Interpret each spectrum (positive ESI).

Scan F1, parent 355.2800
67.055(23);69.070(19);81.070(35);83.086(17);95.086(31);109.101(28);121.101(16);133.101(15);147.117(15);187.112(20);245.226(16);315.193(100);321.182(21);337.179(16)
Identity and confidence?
Small ions: 147.117 C11H15+, 133.101 C10H13+, 121.101 C9H13+, 109.101 C8H13+, 95.086 C7H11+, 83.086 C6H11+, 81.070 C6H9+, 69.070 C5H9+, 67.055 C5H7+. RT = 374 s

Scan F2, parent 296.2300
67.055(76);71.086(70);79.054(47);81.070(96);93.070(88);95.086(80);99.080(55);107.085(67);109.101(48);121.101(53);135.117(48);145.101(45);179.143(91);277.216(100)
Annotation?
Ion formula probably C18H31O3+. What was isolated is the M+1 isotope of that ion. RT = 389 s

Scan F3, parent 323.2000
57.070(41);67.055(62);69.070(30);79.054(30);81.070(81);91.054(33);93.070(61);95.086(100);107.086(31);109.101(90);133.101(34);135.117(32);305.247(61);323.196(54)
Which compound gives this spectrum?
Ranked ion formulas (unconfirmed): C22H27O2+ (94% of fragment height). If right, neutral C22H26O2, [M+H]+. Under C22H27O2+: fragment formulas: 135.117 C10H15+, 133.101 C10H13+, 109.101 C8H13+, 107.086 C8H11+, 95.086 C7H11+, 93.070 C7H9+, 91.054 C7H7+, 81.070 C6H9+, 79.054 C6H7+, 69.070 C5H9+, 67.055 C5H7+, 57.070 C4H9+. RT = 373 s

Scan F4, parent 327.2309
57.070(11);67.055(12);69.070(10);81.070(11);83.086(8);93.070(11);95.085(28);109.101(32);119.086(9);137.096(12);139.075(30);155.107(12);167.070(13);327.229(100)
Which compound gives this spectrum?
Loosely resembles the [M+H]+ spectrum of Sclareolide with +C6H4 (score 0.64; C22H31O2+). Ranked ion formulas (unconfirmed): C22H31O2+ (95% of fragment height). Under C22H31O2+: peaks explained: 155.107 C9H15O2+, 139.075 C8H11O2+, 137.096 C9H13O+, 119.086 C9H11+, 109.101 C8H13+, 95.085 C7H11+, 93.070 C7H9+, 83.086 C6H11+, 81.070 C6H9+, 69.070 C5H9+, 67.055 C5H7+, 57.070 C4H9+. RT = 383 s

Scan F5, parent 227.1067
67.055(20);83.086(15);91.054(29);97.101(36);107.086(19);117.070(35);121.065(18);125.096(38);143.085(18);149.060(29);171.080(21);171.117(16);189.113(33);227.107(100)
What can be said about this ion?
Ion C15H15O2+, likely [M+H]+ of C15H14O2; structure open. RT = 386 s.
Assigned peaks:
  67.055 C5H7+
  91.054 C7H7+
  107.086 C8H11+
  117.070 C9H9+
  121.065 C8H9O+
  143.085 C11H11+
  149.060 C9H9O2+
  171.080 C12H11O+
  171.117 C13H15+
  227.107 C15H15O2+ precursor
Chance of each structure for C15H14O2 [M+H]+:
  Pinosylvin methyl ether, COc1cc(O)cc(C=Cc2ccccc2)c1, p=0.47
  2-methyl-2-phenyl-3H-1-benzofuran-5-ol, CC1(c2ccccc2)Cc2cc(O)ccc2O1, p=0.04
  4-[(1S)-1-phenylprop-2-enyl]benzene-1,3-diol, C=CC(c1ccccc1)c1ccc(O)cc1O, p=0.04
  not listed, p=0.45

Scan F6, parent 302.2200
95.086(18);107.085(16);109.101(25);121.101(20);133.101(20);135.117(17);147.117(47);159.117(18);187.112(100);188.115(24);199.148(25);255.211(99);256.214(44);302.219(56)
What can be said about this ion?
Small ions: 147.117 C11H15+, 135.117 C10H15+, 133.101 C10H13+, 121.101 C9H13+, 109.101 C8H13+, 107.085 C8H11+, 95.086 C7H11+. RT = 371 s

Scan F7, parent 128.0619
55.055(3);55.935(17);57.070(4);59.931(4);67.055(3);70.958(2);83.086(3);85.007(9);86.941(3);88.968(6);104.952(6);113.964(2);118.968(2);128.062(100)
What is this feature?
Small ions: 67.055 C5H7+. RT = 377 s

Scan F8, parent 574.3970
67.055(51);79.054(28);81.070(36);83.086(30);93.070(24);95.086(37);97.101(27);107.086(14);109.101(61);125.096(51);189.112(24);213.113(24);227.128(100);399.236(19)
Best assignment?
Small ions: 125.096 C8H13O+, 109.101 C8H13+, 107.086 C8H11+, 97.101 C7H13+, 95.086 C7H11+, 93.070 C7H9+, 83.086 C6H11+, 81.070 C6H9+, 79.054 C6H7+, 67.055 C5H7+. RT = 378 s

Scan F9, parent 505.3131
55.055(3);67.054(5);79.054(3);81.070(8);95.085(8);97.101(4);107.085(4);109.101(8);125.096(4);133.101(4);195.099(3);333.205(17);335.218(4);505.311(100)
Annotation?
Ranked ion formulas (unconfirmed): C27H46NaO7+ (95% of fragment height). Small ions: 133.101 C10H13+, 125.096 C8H13O+, 109.101 C8H13+, 107.085 C8H11+, 97.101 C7H13+, 95.085 C7H11+, 81.070 C6H9+, 79.054 C6H7+, 67.054 C5H7+, 55.055 C4H7+. RT = 375 s

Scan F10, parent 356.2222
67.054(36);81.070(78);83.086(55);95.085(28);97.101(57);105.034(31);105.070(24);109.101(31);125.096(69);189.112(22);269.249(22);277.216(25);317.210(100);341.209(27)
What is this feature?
Ion formula probably C22H30NO3+. The call may need more than this one scan. RT = 384 s.
Assigned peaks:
  67.054 C5H7+
  81.070 C6H9+
  83.086 C6H11+
  95.085 C7H11+
  97.101 C7H13+
  105.034 C7H5O+
  105.070 C8H9+
  109.101 C8H13+
  125.096 C8H13O+
  317.210 C20H29O3+

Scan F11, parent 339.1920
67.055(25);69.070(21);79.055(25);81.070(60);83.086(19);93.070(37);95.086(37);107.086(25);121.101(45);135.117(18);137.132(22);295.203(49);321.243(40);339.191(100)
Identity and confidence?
Ion C20H28NaO3+, likely [M+Na]+ of C20H28O3; structure open. RT = 389 s.
Assigned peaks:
  67.055 C5H7+
  69.070 C5H9+
  79.055 C6H7+
  81.070 C6H9+
  83.086 C6H11+
  93.070 C7H9+
  95.086 C7H11+
  107.086 C8H11+
  121.101 C9H13+
  135.117 C10H15+
  137.132 C10H17+
  295.203 C19H28NaO+
  339.191 C20H28NaO3+ precursor

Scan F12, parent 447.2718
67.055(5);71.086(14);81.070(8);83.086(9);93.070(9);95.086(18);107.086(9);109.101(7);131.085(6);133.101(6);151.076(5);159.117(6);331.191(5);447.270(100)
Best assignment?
Small ions: 159.117 C12H15+, 133.101 C10H13+, 131.085 C10H11+, 109.101 C8H13+, 107.086 C8H11+, 95.086 C7H11+, 93.070 C7H9+, 83.086 C6H11+, 81.070 C6H9+, 71.086 C5H11+, 67.055 C5H7+. RT = 377 s

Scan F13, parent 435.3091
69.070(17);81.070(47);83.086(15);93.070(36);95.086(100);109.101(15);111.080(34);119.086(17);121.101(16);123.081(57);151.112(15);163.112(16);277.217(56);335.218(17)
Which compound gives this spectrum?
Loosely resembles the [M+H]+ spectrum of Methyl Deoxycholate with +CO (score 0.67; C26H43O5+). Ranked ion formulas (unconfirmed): C26H43O5+ (92% of fragment height). Under C26H43O5+: main product ions: 277.217 C18H29O2+, 163.112 C11H15O+, 151.112 C10H15O+, 123.081 C8H11O+, 121.101 C9H13+, 119.086 C9H11+, 111.080 C7H11O+, 109.101 C8H13+, 95.086 C7H11+, 93.070 C7H9+, 83.086 C6H11+, 81.070 C6H9+, 69.070 C5H9+. RT = 376 s

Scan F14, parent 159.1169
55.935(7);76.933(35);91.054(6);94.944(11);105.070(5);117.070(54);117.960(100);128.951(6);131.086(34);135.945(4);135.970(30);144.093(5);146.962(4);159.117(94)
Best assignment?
The ion is C12H15+. RT = 386 s

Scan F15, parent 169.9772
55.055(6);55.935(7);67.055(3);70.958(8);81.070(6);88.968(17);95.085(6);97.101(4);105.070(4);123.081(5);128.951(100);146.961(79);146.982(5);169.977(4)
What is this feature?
Reads as inorganic or metal-containing ion. RT = 386 s

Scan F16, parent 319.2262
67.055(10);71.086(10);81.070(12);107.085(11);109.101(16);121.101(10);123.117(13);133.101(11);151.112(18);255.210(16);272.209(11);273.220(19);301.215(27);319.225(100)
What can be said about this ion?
The ion is C20H31O3+. RT = 374 s.
Assigned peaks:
  67.055 C5H7+
  71.086 C5H11+
  81.070 C6H9+
  107.085 C8H11+
  109.101 C8H13+
  121.101 C9H13+
  123.117 C9H15+
  133.101 C10H13+
  151.112 C10H15O+
  255.210 C19H27+
  273.220 C19H29O+
  319.225 C20H31O3+ precursor

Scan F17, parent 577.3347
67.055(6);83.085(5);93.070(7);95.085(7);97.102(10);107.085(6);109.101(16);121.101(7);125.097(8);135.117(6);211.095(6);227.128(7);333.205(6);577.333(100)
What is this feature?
Ion formula probably C30H50NaO9+. A better scan would help confirm this. RT = 390 s.
Assigned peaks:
  67.055 C5H7+
  83.085 C6H11+
  93.070 C7H9+
  95.085 C7H11+
  97.102 C7H13+
  107.085 C8H11+
  109.101 C8H13+
  121.101 C9H13+
  125.097 C8H13O+
  135.117 C10H15+
  211.095 C9H16NaO4+
  227.128 C12H19O4+
  333.205 C18H30NaO4+
  577.333 C30H50NaO9+ precursor

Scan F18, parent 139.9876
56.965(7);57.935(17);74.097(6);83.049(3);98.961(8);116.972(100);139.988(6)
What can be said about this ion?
Reads as inorganic or metal-containing ion. A better scan would help confirm this. RT = 383 s

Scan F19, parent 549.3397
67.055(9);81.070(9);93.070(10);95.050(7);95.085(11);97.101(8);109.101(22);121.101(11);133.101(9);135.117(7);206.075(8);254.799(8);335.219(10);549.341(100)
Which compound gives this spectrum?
Ion C26H54KO9+, likely [M+K]+ of C26H54O9; structure open. This ion alone may not settle the call. RT = 386 s.
Assigned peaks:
  67.055 C5H7+
  81.070 C6H9+
  93.070 C7H9+
  95.050 C6H7O+
  95.085 C7H11+
  97.101 C7H13+
  109.101 C8H13+
  121.101 C9H13+
  133.101 C10H13+
  135.117 C10H15+
  549.341 C26H54KO9+ precursor

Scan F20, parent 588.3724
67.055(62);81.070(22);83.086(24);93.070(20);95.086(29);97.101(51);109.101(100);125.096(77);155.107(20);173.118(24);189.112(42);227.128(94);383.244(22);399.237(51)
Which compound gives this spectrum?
Ion formula probably C30H54NO10+. RT = 378 s.
Assigned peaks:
  67.055 C5H7+
  81.070 C6H9+
  83.086 C6H11+
  93.070 C7H9+
  95.086 C7H11+
  97.101 C7H13+
  109.101 C8H13+
  125.096 C8H13O+
  155.107 C9H15O2+
  173.118 C9H17O3+
  189.112 C9H17O4+
  227.128 C12H19O4+
  383.244 C21H35O6+
  399.237 C21H35O7+

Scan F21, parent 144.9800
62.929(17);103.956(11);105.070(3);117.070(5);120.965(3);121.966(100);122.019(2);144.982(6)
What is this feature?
Reads as inorganic or metal-containing ion. RT = 389 s

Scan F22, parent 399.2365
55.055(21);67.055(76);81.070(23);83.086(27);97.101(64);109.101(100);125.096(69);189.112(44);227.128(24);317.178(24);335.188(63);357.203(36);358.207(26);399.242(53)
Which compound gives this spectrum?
Ranked ion formulas (unconfirmed): C21H35O7+ (74% of fragment height). Small ions: 125.096 C8H13O+, 109.101 C8H13+, 97.101 C7H13+, 83.086 C6H11+, 81.070 C6H9+, 67.055 C5H7+, 55.055 C4H7+. RT = 379 s

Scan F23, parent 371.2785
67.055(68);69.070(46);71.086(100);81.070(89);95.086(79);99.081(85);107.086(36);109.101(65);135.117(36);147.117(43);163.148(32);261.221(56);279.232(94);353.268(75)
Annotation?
Probably MG 18:2;O, C21H38O5, as [M+H]+. RT = 385 s.
Assigned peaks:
  67.055 C5H7+
  69.070 C5H9+
  71.086 C5H11+
  81.070 C6H9+
  95.086 C7H11+
  99.081 C6H11O+
  107.086 C8H11+
  109.101 C8H13+
  135.117 C10H15+
  147.117 C11H15+
  163.148 C12H19+
  261.221 C18H29O+
  279.232 C18H31O2+
  353.268 C21H37O4+

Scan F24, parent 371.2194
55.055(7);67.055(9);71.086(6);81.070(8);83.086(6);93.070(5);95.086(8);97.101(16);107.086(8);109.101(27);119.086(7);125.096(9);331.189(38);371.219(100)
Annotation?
Ion formula probably C21H32NaO4+. A better scan would help confirm this. RT = 372 s.
Assigned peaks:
  55.055 C4H7+
  67.055 C5H7+
  71.086 C5H11+
  81.070 C6H9+
  83.086 C6H11+
  93.070 C7H9+
  95.086 C7H11+
  97.101 C7H13+
  107.086 C8H11+
  109.101 C8H13+
  119.086 C9H11+
  125.096 C8H13O+
  331.189 C18H28NaO4+
  371.219 C21H32NaO4+ precursor

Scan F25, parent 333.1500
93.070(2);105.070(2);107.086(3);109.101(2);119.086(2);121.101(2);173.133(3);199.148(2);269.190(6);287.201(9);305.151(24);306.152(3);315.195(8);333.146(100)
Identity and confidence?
Small ions: 121.101 C9H13+, 119.086 C9H11+, 109.101 C8H13+, 107.086 C8H11+, 105.070 C8H9+, 93.070 C7H9+. RT = 382 s

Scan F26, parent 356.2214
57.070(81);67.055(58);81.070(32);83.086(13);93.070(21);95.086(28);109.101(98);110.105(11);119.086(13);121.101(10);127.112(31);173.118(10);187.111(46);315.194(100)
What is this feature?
Ion formula probably C22H30NO3+. This ion alone may not settle the call. RT = 383 s.
Assigned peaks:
  57.070 C4H9+
  67.055 C5H7+
  81.070 C6H9+
  83.086 C6H11+
  93.070 C7H9+
  95.086 C7H11+
  109.101 C8H13+
  119.086 C9H11+
  121.101 C9H13+
  127.112 C8H15O+
  173.118 C9H17O3+
  315.194 C20H27O3+

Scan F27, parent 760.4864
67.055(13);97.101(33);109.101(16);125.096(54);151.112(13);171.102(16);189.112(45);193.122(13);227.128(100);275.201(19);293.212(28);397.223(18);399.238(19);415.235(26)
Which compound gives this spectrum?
Small ions: 171.102 C9H15O3+, 151.112 C10H15O+, 125.096 C8H13O+, 109.101 C8H13+, 97.101 C7H13+, 67.055 C5H7+. RT = 375 s

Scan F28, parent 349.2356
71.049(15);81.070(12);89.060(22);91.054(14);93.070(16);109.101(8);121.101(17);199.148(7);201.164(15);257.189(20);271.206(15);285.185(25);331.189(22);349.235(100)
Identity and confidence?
Small ions: 121.101 C9H13+, 109.101 C8H13+, 93.070 C7H9+, 91.054 C7H7+, 89.060 C4H9O2+, 81.070 C6H9+, 71.049 C4H7O+. RT = 386 s

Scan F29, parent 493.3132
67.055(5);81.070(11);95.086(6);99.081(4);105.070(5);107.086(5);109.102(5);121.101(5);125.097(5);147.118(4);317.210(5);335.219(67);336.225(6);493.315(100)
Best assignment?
Small ions: 121.101 C9H13+, 109.102 C8H13+, 107.086 C8H11+, 105.070 C8H9+, 99.081 C6H11O+, 95.086 C7H11+, 81.070 C6H9+. RT = 374 s

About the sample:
Acquired on: Q Exactive
Preparation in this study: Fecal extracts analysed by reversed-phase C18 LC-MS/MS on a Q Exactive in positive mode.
Run details: run type: medium control
Project: ONR Primary - Rat - fecal
Repository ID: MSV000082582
